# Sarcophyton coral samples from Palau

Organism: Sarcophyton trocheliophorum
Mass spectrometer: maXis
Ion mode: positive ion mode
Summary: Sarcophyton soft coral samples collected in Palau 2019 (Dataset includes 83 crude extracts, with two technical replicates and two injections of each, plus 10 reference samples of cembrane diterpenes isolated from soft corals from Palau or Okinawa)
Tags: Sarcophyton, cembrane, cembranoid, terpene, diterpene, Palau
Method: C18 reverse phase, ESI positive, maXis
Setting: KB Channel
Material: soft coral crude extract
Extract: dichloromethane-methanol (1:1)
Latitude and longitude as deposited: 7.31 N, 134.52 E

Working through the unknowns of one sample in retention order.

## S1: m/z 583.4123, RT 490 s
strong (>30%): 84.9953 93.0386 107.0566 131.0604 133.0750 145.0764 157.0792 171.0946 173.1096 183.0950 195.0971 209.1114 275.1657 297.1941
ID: Fragments with one fitting formula: 131.0604 C8H7N2+.

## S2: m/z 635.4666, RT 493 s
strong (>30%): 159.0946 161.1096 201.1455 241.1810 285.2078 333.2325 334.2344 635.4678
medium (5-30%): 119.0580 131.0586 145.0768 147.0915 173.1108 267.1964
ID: Fragments with one fitting formula: 147.0915 C9H11N2+.

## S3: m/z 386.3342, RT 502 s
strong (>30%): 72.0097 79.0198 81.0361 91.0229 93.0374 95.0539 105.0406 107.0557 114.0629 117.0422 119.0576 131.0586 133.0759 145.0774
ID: Fragments with one fitting formula: 133.0759 C8H9N2+.
